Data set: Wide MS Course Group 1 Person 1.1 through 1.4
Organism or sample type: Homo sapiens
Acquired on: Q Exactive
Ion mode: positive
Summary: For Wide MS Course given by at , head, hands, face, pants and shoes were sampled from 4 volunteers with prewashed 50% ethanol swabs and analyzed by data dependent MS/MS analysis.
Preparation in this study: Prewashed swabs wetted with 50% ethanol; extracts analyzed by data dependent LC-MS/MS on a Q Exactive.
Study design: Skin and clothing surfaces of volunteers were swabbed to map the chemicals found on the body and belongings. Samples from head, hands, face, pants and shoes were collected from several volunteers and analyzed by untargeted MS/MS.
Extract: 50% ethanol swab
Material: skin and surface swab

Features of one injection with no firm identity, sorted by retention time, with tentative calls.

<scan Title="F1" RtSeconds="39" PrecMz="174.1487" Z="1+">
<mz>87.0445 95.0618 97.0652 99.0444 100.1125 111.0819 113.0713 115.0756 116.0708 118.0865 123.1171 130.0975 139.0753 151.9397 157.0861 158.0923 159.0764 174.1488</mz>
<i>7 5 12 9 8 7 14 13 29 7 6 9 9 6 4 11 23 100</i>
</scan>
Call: Ion C9H20NO2+, likely [M+H]+ of C9H19NO2; structure open.

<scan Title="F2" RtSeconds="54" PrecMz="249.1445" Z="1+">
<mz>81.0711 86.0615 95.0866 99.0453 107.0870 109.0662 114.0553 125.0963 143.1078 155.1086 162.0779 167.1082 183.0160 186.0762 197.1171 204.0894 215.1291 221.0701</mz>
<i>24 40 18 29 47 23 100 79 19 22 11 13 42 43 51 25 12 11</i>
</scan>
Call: By mass alone: 114.0553 C5H8NO2+. No confident formula. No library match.

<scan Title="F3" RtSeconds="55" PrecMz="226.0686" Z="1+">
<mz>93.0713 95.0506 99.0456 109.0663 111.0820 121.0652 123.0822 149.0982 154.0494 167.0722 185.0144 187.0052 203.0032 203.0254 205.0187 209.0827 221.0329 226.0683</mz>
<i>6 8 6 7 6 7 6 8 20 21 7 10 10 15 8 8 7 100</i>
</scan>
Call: Ion formula C8H13NNaO5+; adduct and structure open. Another ion of the same compound would help confirm this.

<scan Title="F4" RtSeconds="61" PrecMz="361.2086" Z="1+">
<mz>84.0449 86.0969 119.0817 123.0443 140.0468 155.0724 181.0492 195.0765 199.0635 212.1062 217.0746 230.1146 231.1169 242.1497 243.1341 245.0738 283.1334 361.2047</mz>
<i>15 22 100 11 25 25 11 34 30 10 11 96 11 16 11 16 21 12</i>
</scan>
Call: Ion C15H29N4O6+, likely [M+H]+ of C15H28N4O6; structure open. This scan alone may not settle the call. (p = 0.90).
Peaks:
  84.0449 = C4H6NO+
  86.0969 = C5H12N+
  119.0817 = C4H11N2O2+
  123.0443 = C7H7O2+
  140.0468 = C7H8O3+•
  155.0724 = C11H9N+•
  181.0492 = C9H9O4+
  195.0765 = C9H11N2O3+
  199.0635 = C12H9NO2+•
  212.1062 = C14H14NO+
  242.1497 = C11H20N3O3+
  243.1341 = C11H19N2O4+
  361.2047 = C15H29N4O6+ precursor

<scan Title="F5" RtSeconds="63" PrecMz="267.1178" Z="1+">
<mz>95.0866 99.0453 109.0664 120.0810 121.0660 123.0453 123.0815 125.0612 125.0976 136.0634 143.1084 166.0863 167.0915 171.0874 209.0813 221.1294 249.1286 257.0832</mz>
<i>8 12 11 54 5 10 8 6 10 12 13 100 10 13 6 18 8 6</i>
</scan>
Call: By mass alone: 171.0874 C6H11N4O2+, 120.0810 C8H10N+. No confident formula. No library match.

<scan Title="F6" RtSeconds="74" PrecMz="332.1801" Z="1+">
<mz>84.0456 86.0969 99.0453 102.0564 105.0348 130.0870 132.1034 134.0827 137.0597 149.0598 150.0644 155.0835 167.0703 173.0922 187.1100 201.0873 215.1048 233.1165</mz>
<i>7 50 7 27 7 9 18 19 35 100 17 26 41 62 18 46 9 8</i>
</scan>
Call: Ion formula probably C14H26N3O6+. (p = 0.56).
Peaks:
  86.0969 = C5H12N+
  130.0870 = C6H12NO2+
  137.0597 = C8H9O2+
  149.0598 = C9H9O2+
  167.0703 = C9H11O3+
  173.0922 = C7H13N2O3+
  187.1100 = C11H13N3+•
  201.0873 = C8H13N2O4+

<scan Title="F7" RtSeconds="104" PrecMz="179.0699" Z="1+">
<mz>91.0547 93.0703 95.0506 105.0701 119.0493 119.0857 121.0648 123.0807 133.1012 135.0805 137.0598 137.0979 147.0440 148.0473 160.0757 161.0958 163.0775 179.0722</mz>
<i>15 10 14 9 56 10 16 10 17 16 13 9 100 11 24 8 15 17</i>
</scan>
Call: Tentatively Methyl 4-hydroxycinnamate, COC(=O)C=Cc1ccc(O)cc1 or a related isomer (C10H10O3, [M+H]+). (p = 0.52).
Chance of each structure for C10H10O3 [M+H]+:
  Methyl 4-hydroxycinnamate, COC(=O)C=Cc1ccc(O)cc1: 0.38
  Coniferyl aldehyde, COc1cc(C=CC=O)ccc1O: 0.07
  other: 0.55
Peaks:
  91.0547 = C7H7+
  93.0703 = C7H9+
  105.0701 = C8H9+
  119.0493 = C8H7O+
  121.0648 = C8H9O+
  137.0598 = C8H9O2+
  147.0440 = C9H7O2+
  179.0722 = C10H11O3+ precursor

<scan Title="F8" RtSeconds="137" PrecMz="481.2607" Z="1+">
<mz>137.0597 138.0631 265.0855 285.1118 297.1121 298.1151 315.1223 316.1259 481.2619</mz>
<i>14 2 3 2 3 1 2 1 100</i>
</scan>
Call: Tentatively decaethylene glycol, OCCOCCOCCOCCOCCOCCOCCOCCOCCOCCO (C20H42O11, [M+Na]+). Another ion of the same compound would help confirm this. (p = 0.53).
Peaks:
  137.0597 = C8H9O2+
  481.2619 = C20H42NaO11+ precursor

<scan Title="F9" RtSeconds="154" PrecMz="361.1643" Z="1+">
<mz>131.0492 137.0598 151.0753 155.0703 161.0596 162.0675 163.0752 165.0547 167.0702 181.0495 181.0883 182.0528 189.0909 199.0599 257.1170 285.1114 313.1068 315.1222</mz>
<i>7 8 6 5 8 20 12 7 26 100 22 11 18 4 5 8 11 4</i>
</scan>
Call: Ion C20H25O6+, likely [M+H]+ of C20H24O6; structure open. (p = 0.73).
Peaks:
  131.0492 = C9H7O+
  137.0598 = C8H9O2+
  151.0753 = C9H11O2+
  155.0703 = C8H11O3+
  161.0596 = C10H9O2+
  162.0675 = C10H10O2+•
  163.0752 = C10H11O2+
  165.0547 = C9H9O3+
  167.0702 = C9H11O3+
  181.0495 = C9H9O4+
  189.0909 = C12H13O2+
  199.0599 = C9H11O5+
  257.1170 = C16H17O3+
  285.1114 = C17H17O4+
  313.1068 = C18H17O5+
  315.1222 = C18H19O5+

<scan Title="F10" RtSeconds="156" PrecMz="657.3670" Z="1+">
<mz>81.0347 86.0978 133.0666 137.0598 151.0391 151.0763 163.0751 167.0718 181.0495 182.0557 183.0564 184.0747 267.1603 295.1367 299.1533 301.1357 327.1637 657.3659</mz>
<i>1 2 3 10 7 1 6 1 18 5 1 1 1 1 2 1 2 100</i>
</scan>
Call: [M+Na]+ of C28H58O15, probably HO-PEG14-OH, OCCOCCOCCOCCOCCOCCOCCOCCOCCOCCOCCOCCOCCOCCO. Another ion of the same compound would help confirm this. (p = 0.76).
Peaks:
  137.0598 = C8H9O2+
  151.0391 = C8H7O3+
  151.0763 = C9H11O2+
  163.0751 = C10H11O2+
  181.0495 = C9H9O4+
  267.1603 = C15H23O4+
  327.1637 = C13H27O9+
  657.3659 = C28H58NaO15+ precursor

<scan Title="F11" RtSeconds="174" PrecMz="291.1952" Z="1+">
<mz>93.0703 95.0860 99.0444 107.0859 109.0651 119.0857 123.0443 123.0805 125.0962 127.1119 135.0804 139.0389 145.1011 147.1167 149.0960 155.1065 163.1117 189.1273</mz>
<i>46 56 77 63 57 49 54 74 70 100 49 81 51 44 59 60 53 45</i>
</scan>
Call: Tentative formulas, best first: C18H27O3+ 0.88. Assuming C18H27O3+: fragment formulas: 189.1273 C13H17O+, 163.1117 C11H15O+, 155.1065 C9H15O2+, 149.0960 C10H13O+, 147.1167 C11H15+, 145.1011 C11H13+, 139.0389 C7H7O3+, 127.1119 C8H15O+, 123.0443 C7H7O2+, 119.0857 C9H11+, 109.0651 C7H9O+, 107.0859 C8H11+, 99.0444 C5H7O2+, 95.0860 C7H11+, 93.0703 C7H9+. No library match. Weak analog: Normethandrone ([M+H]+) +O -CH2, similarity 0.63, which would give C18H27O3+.

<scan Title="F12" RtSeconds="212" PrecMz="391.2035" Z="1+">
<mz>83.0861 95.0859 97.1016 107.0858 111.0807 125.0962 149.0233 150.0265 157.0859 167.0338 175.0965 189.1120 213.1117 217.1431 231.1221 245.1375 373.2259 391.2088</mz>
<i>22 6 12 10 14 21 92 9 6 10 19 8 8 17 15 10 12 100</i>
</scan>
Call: By mass alone: 157.0859 C8H13O3+, 111.0807 C7H11O+, 107.0858 C8H11+, 97.1016 C7H13+, 95.0859 C7H11+, 83.0861 C6H11+. No confident formula. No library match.

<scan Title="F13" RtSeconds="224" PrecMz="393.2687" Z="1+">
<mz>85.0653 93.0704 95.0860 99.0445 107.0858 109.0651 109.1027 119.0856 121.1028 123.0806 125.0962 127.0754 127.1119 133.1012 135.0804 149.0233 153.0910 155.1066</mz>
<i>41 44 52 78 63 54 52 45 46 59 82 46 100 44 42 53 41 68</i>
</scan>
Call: By mass alone: 133.1012 C10H13+, 127.1119 C8H15O+, 127.0754 C7H11O2+, 119.0856 C9H11+, 109.0651 C7H9O+, 107.0858 C8H11+, 99.0445 C5H7O2+, 95.0860 C7H11+, 93.0704 C7H9+, 85.0653 C5H9O+. Tentative formulas, best first: C20H41O5S+ 0.19. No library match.

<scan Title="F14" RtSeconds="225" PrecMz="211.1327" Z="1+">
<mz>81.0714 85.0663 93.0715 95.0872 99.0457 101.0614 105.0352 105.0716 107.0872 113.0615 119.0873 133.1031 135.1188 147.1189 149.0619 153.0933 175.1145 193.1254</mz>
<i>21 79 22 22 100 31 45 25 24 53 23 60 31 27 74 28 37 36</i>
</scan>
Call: Ion formula C12H19O3+; adduct and structure open. This scan alone may not settle the call. Much of the strong signal is not assigned to this ion.

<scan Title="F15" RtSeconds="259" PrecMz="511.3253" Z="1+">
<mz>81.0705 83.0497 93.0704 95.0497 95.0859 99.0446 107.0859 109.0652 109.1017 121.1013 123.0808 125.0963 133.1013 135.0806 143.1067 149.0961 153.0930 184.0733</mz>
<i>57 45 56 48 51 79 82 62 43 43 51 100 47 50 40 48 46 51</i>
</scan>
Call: By mass alone: 149.0961 C10H13O+, 143.1067 C8H15O2+, 133.1013 C10H13+, 121.1013 C9H13+, 109.1017 C8H13+, 109.0652 C7H9O+, 107.0859 C8H11+, 99.0446 C5H7O2+, 95.0859 C7H11+, 95.0497 C6H7O+, 93.0704 C7H9+, 83.0497 C5H7O+, 81.0705 C6H9+. No confident formula. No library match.

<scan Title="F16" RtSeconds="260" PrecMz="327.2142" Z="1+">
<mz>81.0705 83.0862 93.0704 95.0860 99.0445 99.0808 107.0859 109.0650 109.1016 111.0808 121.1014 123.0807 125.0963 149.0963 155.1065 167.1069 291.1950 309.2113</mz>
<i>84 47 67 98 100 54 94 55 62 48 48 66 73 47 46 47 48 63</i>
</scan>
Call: Ion C18H31O5+, likely [M+H]+ of C18H30O5; structure open. (p = 0.79).
Peaks:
  81.0705 = C6H9+
  83.0862 = C6H11+
  93.0704 = C7H9+
  95.0860 = C7H11+
  99.0445 = C5H7O2+
  99.0808 = C6H11O+
  107.0859 = C8H11+
  109.0650 = C7H9O+
  109.1016 = C8H13+
  111.0808 = C7H11O+
  121.1014 = C9H13+
  149.0963 = C10H13O+
  155.1065 = C9H15O2+
  167.1069 = C10H15O2+
  291.1950 = C18H27O3+

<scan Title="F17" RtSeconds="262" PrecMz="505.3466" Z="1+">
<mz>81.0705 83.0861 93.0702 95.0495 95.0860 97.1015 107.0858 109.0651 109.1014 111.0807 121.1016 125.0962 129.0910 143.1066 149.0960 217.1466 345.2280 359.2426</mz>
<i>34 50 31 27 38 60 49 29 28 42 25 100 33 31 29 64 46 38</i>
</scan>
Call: By mass alone: 129.0910 C7H13O2+, 121.1016 C9H13+, 111.0807 C7H11O+, 109.1014 C8H13+, 109.0651 C7H9O+, 107.0858 C8H11+, 97.1015 C7H13+, 95.0860 C7H11+, 95.0495 C6H7O+, 93.0702 C7H9+, 83.0861 C6H11+, 81.0705 C6H9+. Tentative formulas, best first: C25H49N2O8+ 0.34. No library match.

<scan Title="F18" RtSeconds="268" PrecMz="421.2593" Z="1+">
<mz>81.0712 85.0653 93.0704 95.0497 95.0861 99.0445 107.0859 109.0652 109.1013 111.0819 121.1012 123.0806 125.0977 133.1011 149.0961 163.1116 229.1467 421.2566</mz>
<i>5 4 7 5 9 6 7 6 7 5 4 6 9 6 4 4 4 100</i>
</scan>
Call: Ion formula C24H37O6+; adduct and structure open. This scan alone may not settle the call. (p = 0.92).
Peaks:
  85.0653 = C5H9O+
  93.0704 = C7H9+
  95.0497 = C6H7O+
  95.0861 = C7H11+
  99.0445 = C5H7O2+
  107.0859 = C8H11+
  109.0652 = C7H9O+
  109.1013 = C8H13+
  121.1012 = C9H13+
  133.1011 = C10H13+
  149.0961 = C10H13O+
  163.1116 = C11H15O+
  421.2566 = C24H37O6+ precursor

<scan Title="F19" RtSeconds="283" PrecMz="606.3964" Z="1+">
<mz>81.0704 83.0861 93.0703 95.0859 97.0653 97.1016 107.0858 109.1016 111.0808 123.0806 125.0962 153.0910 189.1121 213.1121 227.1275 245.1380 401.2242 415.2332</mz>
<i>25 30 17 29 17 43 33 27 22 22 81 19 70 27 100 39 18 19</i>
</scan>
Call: By mass alone: 111.0808 C7H11O+, 109.1016 C8H13+, 107.0858 C8H11+, 97.1016 C7H13+, 97.0653 C6H9O+, 95.0859 C7H11+, 93.0703 C7H9+, 83.0861 C6H11+, 81.0704 C6H9+. No confident formula. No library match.

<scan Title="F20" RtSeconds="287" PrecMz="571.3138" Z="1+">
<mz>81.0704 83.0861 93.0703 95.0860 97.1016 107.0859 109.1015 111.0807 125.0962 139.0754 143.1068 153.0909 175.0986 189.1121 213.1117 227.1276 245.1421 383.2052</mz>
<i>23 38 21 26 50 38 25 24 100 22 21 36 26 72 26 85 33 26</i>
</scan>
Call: Ion C29H47O11+, likely [M+H]+ of C29H46O11; structure open. (p = 0.72).
Peaks:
  81.0704 = C6H9+
  83.0861 = C6H11+
  93.0703 = C7H9+
  95.0860 = C7H11+
  97.1016 = C7H13+
  107.0859 = C8H11+
  109.1015 = C8H13+
  111.0807 = C7H11O+
  139.0754 = C8H11O2+
  143.1068 = C8H15O2+
  153.0909 = C9H13O2+
  189.1121 = C9H17O4+
  213.1117 = C11H17O4+
  227.1276 = C12H19O4+
  383.2052 = C20H31O7+

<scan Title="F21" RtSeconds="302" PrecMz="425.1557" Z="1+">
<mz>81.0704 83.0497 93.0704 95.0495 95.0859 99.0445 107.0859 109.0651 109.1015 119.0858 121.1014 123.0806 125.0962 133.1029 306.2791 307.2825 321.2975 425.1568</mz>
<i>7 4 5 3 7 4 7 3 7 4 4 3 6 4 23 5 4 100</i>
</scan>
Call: Ion formula probably C22H26NaO7+. Another ion of the same compound would help confirm this. (p = 0.60).
Peaks:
  81.0704 = C6H9+
  83.0497 = C5H7O+
  93.0704 = C7H9+
  95.0495 = C6H7O+
  95.0859 = C7H11+
  99.0445 = C5H7O2+
  107.0859 = C8H11+
  109.0651 = C7H9O+
  109.1015 = C8H13+
  119.0858 = C9H11+
  121.1014 = C9H13+
  425.1568 = C22H26NaO7+ precursor

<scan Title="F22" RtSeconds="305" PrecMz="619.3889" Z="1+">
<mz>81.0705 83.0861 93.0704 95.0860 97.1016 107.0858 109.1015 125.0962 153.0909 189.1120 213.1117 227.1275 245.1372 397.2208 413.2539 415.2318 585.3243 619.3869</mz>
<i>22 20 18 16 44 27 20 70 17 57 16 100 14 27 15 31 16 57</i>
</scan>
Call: Ion formula probably C31H56NO11+.

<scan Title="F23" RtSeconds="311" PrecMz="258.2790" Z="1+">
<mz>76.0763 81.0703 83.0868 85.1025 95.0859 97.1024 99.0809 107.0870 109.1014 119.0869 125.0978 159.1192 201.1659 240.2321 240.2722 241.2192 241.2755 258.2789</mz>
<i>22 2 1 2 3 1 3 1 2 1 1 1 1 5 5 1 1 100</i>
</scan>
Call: Ion formula C16H36NO+; adduct and structure open. This scan alone may not settle the call. (p = 0.98).
Peaks:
  76.0763 = C3H10NO+
  81.0703 = C6H9+
  95.0859 = C7H11+
  99.0809 = C6H11O+
  109.1014 = C8H13+
  258.2789 = C16H36NO+ precursor

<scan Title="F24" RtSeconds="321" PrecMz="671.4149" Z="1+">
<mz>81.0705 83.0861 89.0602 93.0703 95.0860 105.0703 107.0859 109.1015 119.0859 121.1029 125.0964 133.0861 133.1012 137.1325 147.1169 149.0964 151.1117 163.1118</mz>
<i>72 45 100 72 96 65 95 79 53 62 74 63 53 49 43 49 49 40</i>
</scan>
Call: Tentative formulas, best first: C39H59O9+ 0.69. Top candidate: [M+H]+ of C39H58O9. Assuming C39H59O9+: fragment formulas: 163.1118 C11H15O+, 151.1117 C10H15O+, 149.0964 C10H13O+, 147.1169 C11H15+, 137.1325 C10H17+, 133.1012 C10H13+, 119.0859 C9H11+, 109.1015 C8H13+, 107.0859 C8H11+, 105.0703 C8H9+, 95.0860 C7H11+, 93.0703 C7H9+, 83.0861 C6H11+, 81.0705 C6H9+. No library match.

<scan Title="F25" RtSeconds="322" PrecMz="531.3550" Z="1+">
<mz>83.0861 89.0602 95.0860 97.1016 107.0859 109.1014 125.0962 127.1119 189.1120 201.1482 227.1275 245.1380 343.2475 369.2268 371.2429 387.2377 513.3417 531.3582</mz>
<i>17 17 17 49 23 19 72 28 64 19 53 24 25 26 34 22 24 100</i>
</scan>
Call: Tentative formulas, best first: C28H51O9+ 0.59. Top candidate: [M+H]+ of C28H50O9. Assuming C28H51O9+: main product ions: 513.3417 C28H49O8+, 387.2377 C20H35O7+, 371.2429 C20H35O6+, 369.2268 C20H33O6+, 343.2475 C19H35O5+, 245.1380 C12H21O5+, 227.1275 C12H19O4+, 201.1482 C11H21O3+, 189.1120 C9H17O4+, 127.1119 C8H15O+, 109.1014 C8H13+, 107.0859 C8H11+, 97.1016 C7H13+, 95.0860 C7H11+, 89.0602 C4H9O2+, 83.0861 C6H11+. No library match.
